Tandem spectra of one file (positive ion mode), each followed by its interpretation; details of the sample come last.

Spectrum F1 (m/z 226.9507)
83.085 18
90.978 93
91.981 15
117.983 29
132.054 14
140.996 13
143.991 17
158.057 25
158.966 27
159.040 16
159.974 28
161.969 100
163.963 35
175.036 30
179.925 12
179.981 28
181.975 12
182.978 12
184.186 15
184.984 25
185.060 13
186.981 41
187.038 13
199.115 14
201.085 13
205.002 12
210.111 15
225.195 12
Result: Reads as inorganic or metal-containing ion. A better scan would help confirm this. RT 787 s.

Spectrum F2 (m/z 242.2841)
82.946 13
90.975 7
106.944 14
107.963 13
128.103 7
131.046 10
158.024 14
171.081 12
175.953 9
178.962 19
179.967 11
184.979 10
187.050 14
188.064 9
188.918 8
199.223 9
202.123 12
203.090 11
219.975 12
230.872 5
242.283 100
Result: Tentative composition C16H36N+. RT 787 s.

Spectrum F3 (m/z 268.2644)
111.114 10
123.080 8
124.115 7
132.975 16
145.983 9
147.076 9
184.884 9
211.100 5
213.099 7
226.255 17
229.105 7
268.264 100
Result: Tentative composition C17H34NO+. A better scan would help confirm this. RT 788 s.

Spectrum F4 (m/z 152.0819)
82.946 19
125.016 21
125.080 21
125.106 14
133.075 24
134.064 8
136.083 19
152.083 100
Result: Tentative composition C7H10N3O+. A better scan would help confirm this. RT 790 s.

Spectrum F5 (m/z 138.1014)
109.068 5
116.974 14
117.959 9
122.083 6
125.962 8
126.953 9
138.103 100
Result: Tentative composition C7H12N3+. A better scan would help confirm this. RT 795 s.

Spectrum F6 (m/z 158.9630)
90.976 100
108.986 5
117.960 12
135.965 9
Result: Reads as inorganic or metal-containing ion. RT 796 s.

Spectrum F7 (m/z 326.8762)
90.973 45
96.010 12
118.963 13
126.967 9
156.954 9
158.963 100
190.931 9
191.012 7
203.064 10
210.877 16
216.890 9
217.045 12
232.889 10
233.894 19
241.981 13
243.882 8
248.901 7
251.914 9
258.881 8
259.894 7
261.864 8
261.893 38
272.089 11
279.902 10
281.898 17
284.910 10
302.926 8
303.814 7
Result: Reads as inorganic or metal-containing ion. A better scan would help confirm this. RT 801 s.

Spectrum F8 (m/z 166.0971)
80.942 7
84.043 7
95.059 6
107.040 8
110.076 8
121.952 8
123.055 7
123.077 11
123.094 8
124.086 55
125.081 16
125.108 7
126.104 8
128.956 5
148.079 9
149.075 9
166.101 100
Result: Losses from the precursor: C2H2O to 124.086. Tentative formulas, best first: C8H12N3O+ 0.66. Top candidate: [M+H]+ of C8H11N3O. Assuming C8H12N3O+: peaks explained: 124.086 C6H10N3+, 123.055 C6H7N2O+, 95.059 C5H7N2+, 84.043 C4H6NO+. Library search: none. RT 801 s.

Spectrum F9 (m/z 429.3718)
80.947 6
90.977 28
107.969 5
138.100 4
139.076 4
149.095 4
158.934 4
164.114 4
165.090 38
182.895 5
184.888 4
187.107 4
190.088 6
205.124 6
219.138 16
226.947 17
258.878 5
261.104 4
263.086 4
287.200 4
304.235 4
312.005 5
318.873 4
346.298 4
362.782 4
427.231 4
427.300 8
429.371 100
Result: Tentative composition C29H49O2+. RT 803 s.

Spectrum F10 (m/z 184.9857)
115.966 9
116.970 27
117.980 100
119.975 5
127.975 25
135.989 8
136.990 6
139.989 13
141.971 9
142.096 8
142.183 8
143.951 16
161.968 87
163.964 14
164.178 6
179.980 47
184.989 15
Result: Reads as inorganic or metal-containing ion. RT 807 s.

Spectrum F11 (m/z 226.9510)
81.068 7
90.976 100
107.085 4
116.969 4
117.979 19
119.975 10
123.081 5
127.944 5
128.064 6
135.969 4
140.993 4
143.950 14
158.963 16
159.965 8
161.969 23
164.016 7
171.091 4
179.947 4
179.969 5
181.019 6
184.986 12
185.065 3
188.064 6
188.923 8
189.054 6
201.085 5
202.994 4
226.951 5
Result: Reads as inorganic or metal-containing ion. A better scan would help confirm this. RT 809 s.

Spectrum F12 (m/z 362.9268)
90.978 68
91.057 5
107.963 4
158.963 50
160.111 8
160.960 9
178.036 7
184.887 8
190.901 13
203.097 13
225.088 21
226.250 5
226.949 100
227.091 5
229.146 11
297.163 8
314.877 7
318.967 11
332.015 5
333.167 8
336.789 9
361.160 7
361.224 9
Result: Reads as inorganic or metal-containing ion. RT 817 s.

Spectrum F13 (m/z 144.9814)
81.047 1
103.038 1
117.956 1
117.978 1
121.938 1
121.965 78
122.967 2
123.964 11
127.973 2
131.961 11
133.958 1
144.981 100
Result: Reads as inorganic or metal-containing ion. RT 819 s.

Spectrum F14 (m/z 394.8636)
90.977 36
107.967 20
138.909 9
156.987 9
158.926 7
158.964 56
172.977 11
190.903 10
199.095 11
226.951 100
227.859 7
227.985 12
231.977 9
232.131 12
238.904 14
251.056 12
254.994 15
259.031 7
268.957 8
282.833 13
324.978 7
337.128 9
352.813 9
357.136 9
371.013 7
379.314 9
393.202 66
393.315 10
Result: Reads as salt cluster ion (C3H7O8Cl2Na5K+). A better scan would help confirm this. RT 825 s.

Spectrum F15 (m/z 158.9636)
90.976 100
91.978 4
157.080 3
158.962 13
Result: Reads as salt cluster ion (C2H2O4Na3+). A better scan would help confirm this. RT 826 s.

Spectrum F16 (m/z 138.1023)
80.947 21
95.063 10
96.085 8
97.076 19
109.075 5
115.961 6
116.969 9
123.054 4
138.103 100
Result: The ion is C7H12N3+. A better scan would help confirm this. RT 829 s.

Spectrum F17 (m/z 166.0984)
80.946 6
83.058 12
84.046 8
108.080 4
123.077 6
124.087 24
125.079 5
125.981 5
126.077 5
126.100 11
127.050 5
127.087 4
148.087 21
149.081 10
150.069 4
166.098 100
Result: Tentative composition C8H12N3O+. A better scan would help confirm this. RT 831 s.

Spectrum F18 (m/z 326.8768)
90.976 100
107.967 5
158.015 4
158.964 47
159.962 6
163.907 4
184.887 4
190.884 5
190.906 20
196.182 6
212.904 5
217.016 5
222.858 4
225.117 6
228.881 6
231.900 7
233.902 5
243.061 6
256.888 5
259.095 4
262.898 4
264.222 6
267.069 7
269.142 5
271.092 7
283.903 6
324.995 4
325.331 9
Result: Reads as inorganic or metal-containing ion. A better scan would help confirm this. RT 836 s.

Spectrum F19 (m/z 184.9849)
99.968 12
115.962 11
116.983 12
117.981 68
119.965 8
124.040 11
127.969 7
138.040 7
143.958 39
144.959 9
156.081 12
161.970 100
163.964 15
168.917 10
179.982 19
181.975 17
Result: Reads as inorganic or metal-containing ion. RT 840 s.

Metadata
Species: Citrus sinensis
Mass spectrometer: maXis 4G
Preparation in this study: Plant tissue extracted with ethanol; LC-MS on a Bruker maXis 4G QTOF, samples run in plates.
Health: Sick
Genotype: rootstock: Swingle
Hlb disease rating: 3
Material: Leaf
Strain: Hamlin
Study: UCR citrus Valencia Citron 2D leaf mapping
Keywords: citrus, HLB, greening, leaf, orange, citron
